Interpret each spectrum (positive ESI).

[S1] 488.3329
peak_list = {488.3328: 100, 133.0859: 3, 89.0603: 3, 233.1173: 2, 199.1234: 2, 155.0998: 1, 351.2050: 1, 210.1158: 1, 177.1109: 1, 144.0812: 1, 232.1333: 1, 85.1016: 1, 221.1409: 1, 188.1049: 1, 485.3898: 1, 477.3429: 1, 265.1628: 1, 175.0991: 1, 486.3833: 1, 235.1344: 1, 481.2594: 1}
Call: Low-mass fragments fit 144.0812 C10H10N+, 133.0859 C6H13O3+, 85.1016 C6H13+. Observed at 8.1 min.

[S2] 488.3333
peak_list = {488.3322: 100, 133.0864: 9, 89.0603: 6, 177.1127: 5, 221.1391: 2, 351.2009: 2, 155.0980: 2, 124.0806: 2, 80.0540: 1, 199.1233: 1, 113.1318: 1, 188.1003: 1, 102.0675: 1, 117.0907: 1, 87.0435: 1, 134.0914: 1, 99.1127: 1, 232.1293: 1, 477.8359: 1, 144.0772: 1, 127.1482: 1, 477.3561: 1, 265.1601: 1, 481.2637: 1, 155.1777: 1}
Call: Low-mass fragments fit 133.0864 C6H13O3+, 127.1482 C9H19+, 117.0907 C6H13O2+, 113.1318 C8H17+, 89.0603 C4H9O2+, 87.0435 C4H7O2+. Observed at 8.1 min.

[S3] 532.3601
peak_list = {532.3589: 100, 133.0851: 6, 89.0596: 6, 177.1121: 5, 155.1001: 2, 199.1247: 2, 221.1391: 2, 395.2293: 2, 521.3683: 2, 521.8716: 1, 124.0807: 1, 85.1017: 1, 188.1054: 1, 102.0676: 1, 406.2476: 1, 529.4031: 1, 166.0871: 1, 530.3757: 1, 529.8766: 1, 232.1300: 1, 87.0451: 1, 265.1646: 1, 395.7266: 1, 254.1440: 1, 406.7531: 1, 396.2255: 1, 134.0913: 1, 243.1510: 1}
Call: Low-mass fragments fit 89.0596 C4H9O2+, 85.1017 C6H13+. Observed at 8.1 min.

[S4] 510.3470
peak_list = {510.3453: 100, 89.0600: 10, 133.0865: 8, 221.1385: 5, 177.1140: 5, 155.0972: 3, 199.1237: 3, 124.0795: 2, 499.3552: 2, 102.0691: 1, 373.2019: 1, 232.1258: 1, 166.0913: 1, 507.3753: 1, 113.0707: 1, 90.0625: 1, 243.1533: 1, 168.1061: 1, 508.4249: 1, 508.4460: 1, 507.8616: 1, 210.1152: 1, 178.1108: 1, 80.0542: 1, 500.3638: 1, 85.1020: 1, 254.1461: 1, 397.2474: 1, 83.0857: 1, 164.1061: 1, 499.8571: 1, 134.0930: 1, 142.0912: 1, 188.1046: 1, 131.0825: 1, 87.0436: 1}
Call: Ion formula probably C25H54NO5P2+. A better scan would help confirm this. Observed at 8.1 min.

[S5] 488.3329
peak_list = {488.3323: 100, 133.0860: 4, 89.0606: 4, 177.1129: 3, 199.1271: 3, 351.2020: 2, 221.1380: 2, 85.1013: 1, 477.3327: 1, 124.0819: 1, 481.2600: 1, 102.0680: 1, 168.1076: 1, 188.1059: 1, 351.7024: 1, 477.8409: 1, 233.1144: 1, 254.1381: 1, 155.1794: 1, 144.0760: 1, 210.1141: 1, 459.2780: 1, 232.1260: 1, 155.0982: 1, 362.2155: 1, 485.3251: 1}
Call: Low-mass fragments fit 155.1794 C11H23+, 144.0760 C5H10N3O2+, 133.0860 C6H13O3+, 85.1013 C6H13+. Observed at 8.1 min.

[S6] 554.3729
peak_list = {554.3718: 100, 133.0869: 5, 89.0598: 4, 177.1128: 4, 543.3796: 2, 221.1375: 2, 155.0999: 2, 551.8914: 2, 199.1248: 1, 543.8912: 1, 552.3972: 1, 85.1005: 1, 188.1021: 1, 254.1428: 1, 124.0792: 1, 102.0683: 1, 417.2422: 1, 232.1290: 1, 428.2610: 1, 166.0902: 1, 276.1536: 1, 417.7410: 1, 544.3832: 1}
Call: Low-mass fragments fit 89.0598 C4H9O2+, 85.1005 C6H13+. Observed at 8.0 min.

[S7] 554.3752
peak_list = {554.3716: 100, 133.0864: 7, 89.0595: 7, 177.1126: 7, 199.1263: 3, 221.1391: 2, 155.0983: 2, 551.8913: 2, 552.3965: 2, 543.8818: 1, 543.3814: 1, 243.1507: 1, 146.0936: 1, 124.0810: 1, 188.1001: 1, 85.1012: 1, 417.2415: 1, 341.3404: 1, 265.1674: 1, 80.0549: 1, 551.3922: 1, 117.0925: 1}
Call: Low-mass fragments fit 133.0864 C6H13O3+, 89.0595 C4H9O2+, 85.1012 C6H13+. Observed at 8.0 min.

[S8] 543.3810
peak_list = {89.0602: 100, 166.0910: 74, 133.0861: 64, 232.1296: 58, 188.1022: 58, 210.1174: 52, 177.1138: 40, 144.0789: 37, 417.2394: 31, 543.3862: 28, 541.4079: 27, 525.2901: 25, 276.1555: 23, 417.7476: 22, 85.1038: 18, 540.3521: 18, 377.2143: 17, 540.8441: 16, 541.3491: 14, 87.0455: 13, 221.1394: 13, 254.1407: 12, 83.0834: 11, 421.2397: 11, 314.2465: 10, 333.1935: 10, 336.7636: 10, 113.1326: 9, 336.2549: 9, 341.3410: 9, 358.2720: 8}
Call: Low-mass fragments fit 133.0861 C6H13O3+, 113.1326 C8H17+, 89.0602 C4H9O2+. Observed at 8.1 min.

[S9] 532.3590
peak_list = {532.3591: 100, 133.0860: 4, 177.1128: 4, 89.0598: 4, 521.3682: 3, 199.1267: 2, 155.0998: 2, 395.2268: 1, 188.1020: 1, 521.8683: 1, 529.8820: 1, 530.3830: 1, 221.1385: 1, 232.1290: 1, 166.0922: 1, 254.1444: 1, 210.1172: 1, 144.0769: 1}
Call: Low-mass fragments fit 133.0860 C6H13O3+, 89.0598 C4H9O2+. Observed at 8.1 min.

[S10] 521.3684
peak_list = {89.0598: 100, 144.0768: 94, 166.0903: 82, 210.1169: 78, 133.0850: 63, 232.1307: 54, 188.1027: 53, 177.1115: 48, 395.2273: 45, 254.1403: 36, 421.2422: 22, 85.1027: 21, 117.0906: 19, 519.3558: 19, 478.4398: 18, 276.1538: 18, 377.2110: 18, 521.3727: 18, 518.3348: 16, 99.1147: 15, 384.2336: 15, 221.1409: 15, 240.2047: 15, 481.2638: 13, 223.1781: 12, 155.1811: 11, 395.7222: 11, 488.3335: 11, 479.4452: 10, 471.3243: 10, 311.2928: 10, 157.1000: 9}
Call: Low-mass fragments fit 117.0906 C6H13O2+, 89.0598 C4H9O2+. Observed at 8.1 min.

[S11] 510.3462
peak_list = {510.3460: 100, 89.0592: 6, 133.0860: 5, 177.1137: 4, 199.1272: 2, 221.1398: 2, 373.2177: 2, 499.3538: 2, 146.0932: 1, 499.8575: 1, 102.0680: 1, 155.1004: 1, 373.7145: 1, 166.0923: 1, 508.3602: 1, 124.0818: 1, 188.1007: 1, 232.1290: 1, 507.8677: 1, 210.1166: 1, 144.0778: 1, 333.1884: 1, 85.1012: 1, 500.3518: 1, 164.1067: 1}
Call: Ion formula probably C25H54NO5P2+. A better scan would help confirm this. Observed at 8.1 min.

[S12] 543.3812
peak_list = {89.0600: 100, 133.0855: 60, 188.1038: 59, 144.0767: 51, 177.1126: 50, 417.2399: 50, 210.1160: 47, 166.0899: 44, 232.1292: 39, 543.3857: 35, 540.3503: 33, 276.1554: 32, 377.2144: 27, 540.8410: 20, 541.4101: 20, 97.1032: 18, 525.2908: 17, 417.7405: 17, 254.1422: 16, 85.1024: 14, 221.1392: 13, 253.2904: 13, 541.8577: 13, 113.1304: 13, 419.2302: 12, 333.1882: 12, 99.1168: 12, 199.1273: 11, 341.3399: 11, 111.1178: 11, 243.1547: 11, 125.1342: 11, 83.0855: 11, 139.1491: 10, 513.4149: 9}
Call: Low-mass fragments fit 144.0767 C5H10N3O2+, 133.0855 C6H13O3+, 99.1168 C7H15+, 89.0600 C4H9O2+, 83.0855 C6H11+. Observed at 8.1 min.

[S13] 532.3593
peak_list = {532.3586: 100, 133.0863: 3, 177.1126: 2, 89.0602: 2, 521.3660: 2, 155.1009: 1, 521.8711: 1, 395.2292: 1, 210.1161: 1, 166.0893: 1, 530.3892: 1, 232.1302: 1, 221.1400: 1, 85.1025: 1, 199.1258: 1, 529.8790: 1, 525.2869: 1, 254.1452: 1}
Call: Low-mass fragments fit 133.0863 C6H13O3+, 89.0602 C4H9O2+. Observed at 8.1 min.

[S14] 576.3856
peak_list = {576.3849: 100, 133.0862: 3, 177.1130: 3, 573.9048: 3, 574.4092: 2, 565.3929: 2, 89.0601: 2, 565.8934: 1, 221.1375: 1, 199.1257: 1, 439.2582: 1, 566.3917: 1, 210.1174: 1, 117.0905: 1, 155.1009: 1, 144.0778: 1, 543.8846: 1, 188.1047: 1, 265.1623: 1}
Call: Low-mass fragments fit 133.0862 C6H13O3+, 89.0601 C4H9O2+. Observed at 8.1 min.

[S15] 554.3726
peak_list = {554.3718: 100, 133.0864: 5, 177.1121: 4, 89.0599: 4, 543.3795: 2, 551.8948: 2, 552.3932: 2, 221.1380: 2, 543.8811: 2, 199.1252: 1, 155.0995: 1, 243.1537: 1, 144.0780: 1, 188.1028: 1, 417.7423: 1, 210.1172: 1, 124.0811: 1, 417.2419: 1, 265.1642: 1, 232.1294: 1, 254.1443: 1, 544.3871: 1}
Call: Low-mass fragments fit 133.0864 C6H13O3+, 89.0599 C4H9O2+. Observed at 8.1 min.

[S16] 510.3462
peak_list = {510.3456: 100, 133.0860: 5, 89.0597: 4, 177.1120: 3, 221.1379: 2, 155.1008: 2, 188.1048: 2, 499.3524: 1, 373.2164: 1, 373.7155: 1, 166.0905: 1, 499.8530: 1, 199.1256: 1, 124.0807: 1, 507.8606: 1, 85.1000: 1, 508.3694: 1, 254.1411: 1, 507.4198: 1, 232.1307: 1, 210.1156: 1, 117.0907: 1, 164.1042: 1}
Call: Ion formula probably C25H54NO5P2+. A better scan would help confirm this. Observed at 8.1 min.
